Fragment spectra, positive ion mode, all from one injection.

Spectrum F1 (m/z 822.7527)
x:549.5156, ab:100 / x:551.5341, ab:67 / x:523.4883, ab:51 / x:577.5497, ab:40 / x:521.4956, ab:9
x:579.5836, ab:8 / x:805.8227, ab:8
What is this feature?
Ion formula probably C51H100NO6+. Observed at 68.4 min.

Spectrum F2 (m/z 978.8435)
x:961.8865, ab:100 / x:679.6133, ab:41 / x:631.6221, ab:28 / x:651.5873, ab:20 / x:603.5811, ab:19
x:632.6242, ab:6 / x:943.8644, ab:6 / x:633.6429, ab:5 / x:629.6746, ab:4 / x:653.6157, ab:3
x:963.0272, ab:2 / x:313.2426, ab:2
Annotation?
Ion formula C63H112NO6+; adduct and structure open. This scan alone may not settle the call. Observed at 68.4 min.

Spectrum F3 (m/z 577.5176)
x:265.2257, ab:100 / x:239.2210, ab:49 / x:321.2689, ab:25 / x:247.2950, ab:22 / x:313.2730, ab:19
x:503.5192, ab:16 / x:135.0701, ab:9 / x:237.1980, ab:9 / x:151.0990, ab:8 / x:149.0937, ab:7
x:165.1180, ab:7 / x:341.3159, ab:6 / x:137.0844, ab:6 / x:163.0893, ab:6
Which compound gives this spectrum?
Ion formula C37H69O4+; adduct and structure open. This scan alone may not settle the call. Much of the strong signal is not assigned to this ion. Observed at 68.4 min.

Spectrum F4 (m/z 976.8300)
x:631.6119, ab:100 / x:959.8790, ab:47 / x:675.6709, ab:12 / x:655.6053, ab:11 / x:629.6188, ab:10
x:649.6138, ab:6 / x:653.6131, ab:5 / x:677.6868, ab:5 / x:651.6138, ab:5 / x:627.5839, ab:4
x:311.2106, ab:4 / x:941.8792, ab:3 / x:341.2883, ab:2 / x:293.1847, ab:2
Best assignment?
Ion formula probably C63H110NO6+. This scan alone may not settle the call. Observed at 68.4 min.

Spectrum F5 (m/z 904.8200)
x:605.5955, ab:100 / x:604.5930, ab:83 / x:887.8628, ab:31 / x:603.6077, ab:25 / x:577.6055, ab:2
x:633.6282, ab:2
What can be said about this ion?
Ion formula probably C57H108NO6+. The selected precursor is its M+2 isotope peak. Observed at 68.5 min.

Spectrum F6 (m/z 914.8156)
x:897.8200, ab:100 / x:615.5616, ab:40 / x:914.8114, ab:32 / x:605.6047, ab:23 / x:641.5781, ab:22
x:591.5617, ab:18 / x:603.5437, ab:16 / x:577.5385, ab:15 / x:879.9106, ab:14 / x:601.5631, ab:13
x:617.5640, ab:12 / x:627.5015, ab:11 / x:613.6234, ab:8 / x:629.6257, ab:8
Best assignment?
Ion formula probably C58H108NO6+. Observed at 68.6 min.

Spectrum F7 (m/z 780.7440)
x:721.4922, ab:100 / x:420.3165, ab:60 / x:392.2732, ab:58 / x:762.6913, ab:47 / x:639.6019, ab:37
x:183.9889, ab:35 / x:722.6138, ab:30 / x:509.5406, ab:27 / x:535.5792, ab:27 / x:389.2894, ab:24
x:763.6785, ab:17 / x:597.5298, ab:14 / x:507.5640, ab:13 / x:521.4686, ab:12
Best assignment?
Ion formula probably C49H98NO5+. Much of the strong signal is not assigned to this ion. Observed at 68.6 min.

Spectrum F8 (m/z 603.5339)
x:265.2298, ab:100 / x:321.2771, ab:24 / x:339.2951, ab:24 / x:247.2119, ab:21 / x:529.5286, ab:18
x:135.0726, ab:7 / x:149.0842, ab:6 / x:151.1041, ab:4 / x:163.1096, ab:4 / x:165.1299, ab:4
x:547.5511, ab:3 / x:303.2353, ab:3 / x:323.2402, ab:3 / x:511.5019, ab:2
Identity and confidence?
Ion formula probably C39H71O4+. Much of the strong signal is not assigned to this ion. Observed at 68.6 min.

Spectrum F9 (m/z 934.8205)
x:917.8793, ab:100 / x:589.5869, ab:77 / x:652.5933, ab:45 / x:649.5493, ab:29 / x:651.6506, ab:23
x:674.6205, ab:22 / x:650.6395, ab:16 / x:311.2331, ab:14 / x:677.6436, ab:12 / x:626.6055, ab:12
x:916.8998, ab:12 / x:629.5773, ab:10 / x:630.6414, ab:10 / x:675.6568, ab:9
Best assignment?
Ion formula probably C61H108NO5+. Observed at 68.7 min.

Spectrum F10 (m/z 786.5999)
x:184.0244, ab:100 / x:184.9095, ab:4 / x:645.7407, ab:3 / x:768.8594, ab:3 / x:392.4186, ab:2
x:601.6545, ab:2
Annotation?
Ion formula probably C44H85NO8P+. Likely class: Glycerophospholipids. This scan alone may not settle the call. Observed at 68.7 min.
Fragment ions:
  184.0244: C7H6NO5+

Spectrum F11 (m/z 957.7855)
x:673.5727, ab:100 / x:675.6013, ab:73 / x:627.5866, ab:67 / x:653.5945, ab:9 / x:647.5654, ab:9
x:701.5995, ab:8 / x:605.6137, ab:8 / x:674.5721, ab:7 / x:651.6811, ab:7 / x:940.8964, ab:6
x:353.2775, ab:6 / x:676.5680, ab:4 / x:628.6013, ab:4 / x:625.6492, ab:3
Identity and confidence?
C61H106NaO6+; most likely C61H106O6 as [M+Na]+. No structure assigned. Likely class: Glycerolipids. This scan alone may not settle the call. Observed at 68.8 min.
Fragment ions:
  651.6811: C47H87+
  675.6013: C45H80NaO2+

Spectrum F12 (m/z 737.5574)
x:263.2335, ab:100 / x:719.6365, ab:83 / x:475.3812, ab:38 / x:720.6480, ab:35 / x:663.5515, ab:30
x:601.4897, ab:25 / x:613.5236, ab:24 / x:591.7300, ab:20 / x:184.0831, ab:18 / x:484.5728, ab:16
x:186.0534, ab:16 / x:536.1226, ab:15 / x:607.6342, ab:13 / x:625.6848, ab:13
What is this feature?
Ion formula probably C42H78N2O6P+. This scan alone may not settle the call. Observed at 68.8 min.

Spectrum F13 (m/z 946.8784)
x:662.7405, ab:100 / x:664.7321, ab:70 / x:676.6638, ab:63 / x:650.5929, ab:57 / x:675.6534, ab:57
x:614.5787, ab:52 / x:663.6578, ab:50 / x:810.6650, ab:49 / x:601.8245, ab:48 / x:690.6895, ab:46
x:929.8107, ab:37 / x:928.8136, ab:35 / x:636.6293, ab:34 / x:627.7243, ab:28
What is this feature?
Ion formula probably C60H116NO6+. Observed at 68.9 min.

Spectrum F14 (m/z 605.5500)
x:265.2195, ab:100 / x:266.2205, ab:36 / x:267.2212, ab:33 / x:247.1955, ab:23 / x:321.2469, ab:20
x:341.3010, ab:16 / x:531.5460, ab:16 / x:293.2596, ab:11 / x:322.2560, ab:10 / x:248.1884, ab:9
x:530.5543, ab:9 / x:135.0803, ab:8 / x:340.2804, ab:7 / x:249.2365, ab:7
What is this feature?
Ion formula C39H73O4+; adduct and structure open. This scan alone may not settle the call. Observed at 69.0 min.

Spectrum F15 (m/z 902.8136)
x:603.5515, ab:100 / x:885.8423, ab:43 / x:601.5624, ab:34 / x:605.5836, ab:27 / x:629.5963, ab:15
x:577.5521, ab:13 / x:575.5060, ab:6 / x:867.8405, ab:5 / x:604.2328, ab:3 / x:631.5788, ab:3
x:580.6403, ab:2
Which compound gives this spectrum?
Ion formula probably C57H108NO6+. Observed at 69.1 min.

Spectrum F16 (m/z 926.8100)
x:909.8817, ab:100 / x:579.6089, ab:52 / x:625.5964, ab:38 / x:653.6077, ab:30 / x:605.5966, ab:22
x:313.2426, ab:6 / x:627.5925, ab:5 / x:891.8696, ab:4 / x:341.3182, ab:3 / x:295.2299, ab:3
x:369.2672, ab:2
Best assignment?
Ion formula C59H108NO6+; adduct and structure open. This scan alone may not settle the call. Observed at 69.1 min.

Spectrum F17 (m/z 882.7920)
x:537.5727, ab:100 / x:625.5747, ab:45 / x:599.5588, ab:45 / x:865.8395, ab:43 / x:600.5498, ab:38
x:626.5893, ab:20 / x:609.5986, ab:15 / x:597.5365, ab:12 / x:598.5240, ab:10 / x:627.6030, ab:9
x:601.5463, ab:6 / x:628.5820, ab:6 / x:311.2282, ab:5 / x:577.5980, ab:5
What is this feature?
Ion formula probably C57H104NO5+. This scan alone may not settle the call. Observed at 69.2 min.

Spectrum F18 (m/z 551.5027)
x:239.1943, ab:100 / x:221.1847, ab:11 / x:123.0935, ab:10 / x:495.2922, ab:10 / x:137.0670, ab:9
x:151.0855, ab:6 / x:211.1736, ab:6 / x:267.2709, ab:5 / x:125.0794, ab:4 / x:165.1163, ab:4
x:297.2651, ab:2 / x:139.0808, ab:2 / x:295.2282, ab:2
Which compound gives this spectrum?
Ion formula C35H67O4+; adduct and structure open. This scan alone may not settle the call. Observed at 69.2 min.

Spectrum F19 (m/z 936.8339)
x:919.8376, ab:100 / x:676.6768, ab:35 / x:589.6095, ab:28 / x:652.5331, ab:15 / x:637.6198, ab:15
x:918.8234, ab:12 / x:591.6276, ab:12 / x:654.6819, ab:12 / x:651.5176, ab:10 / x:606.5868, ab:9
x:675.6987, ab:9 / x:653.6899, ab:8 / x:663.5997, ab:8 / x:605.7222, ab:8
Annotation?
Ion formula probably C61H110NO5+. Observed at 69.2 min.
Fragment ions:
  675.6987: C46H91O2+
  676.6768: C48H86N+
  918.8234: C61H108NO4+ (H2O lost)
  919.8376: C61H109NO4+•

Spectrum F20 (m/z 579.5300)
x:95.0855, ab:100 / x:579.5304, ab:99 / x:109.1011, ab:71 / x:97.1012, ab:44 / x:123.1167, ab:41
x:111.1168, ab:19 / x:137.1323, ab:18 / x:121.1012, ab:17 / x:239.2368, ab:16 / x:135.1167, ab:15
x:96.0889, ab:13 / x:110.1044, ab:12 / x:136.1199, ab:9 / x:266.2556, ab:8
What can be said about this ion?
Low-mass fragments fit 137.1323 C10H17+, 135.1167 C10H15+, 123.1167 C9H15+, 121.1012 C9H13+, 111.1168 C8H15+, 109.1011 C8H13+, 97.1012 C7H13+, 95.0855 C7H11+. Observed at 69.3 min.

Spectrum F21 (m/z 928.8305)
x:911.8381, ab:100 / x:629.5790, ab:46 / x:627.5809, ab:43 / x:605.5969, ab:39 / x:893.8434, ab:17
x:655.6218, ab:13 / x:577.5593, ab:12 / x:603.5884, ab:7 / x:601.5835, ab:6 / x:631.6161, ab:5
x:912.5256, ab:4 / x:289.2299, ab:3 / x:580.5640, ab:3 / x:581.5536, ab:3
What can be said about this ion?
Ion formula probably C59H110NO6+. Observed at 69.3 min.

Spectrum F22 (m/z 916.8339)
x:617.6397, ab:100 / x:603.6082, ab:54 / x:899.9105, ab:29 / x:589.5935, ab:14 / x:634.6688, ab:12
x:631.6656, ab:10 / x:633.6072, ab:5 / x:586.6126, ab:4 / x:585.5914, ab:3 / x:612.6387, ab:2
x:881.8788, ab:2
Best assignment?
Ion formula probably C58H110NO6+. Observed at 69.4 min.

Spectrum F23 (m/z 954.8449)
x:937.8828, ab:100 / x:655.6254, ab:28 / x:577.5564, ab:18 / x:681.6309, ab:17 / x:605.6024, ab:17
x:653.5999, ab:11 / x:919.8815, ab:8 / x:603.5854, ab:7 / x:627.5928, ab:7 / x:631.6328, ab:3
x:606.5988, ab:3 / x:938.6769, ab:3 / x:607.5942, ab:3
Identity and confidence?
Ion formula C61H112NO6+; adduct and structure open. This scan alone may not settle the call. Much of the strong signal is not assigned to this ion. Observed at 69.4 min.

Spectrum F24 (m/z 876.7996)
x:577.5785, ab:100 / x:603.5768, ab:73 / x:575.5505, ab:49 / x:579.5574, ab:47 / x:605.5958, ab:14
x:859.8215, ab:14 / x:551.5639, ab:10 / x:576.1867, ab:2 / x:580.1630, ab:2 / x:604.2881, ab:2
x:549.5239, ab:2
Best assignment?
Ion formula probably C55H106NO6+. This scan alone may not settle the call. Observed at 69.5 min.

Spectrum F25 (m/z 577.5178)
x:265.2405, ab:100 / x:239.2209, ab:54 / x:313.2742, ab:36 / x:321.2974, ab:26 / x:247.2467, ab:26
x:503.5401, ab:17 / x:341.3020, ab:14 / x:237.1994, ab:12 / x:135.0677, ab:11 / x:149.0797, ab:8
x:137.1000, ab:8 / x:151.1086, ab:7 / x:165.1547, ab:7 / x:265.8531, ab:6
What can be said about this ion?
Ion formula probably C37H69O4+. Observed at 69.5 min.

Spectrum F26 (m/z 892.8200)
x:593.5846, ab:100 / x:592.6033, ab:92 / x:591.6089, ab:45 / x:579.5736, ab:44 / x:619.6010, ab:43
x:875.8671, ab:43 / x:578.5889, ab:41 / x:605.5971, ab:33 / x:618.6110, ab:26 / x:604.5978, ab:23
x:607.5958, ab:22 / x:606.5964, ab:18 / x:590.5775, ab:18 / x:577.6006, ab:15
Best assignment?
Ion formula probably C56H108NO6+. The selected precursor is its M+2 isotope peak. Observed at 69.5 min.

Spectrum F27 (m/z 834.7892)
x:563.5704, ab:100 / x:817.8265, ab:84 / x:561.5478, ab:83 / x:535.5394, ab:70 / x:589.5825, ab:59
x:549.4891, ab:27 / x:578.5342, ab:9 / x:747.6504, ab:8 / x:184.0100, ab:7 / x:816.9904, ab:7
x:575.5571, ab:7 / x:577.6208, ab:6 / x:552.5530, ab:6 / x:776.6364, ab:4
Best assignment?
Ion formula probably C53H104NO5+. This scan alone may not settle the call. Much of the strong signal is not assigned to this ion. Observed at 69.6 min.

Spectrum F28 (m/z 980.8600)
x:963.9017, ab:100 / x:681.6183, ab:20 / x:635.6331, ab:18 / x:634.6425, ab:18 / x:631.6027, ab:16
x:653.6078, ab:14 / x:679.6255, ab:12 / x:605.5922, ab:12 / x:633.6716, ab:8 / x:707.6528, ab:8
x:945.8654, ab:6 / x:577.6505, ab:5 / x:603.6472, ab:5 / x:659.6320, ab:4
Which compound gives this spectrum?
Ion formula probably C63H114NO6+. Observed at 69.6 min.

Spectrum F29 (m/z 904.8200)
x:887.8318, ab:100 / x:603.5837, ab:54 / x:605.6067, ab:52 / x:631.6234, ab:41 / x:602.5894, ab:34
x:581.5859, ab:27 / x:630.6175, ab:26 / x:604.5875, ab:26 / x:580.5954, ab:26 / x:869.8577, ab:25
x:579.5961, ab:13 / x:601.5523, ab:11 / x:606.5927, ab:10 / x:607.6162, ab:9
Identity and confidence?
Ion formula probably C57H108NO6+. The selected precursor is its M+2 isotope peak. Observed at 69.6 min.

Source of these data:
Source: Homo sapiens
Mass spectrometer: LTQ Orbitrap Velos
Preparation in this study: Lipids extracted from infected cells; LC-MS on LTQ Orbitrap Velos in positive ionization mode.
Time: 0 h post-infection
Dose: MOI 5
Strain: 2B4
Treatment: icSARS-CoV delta ORF6 mutant infection
Material: cells
Method: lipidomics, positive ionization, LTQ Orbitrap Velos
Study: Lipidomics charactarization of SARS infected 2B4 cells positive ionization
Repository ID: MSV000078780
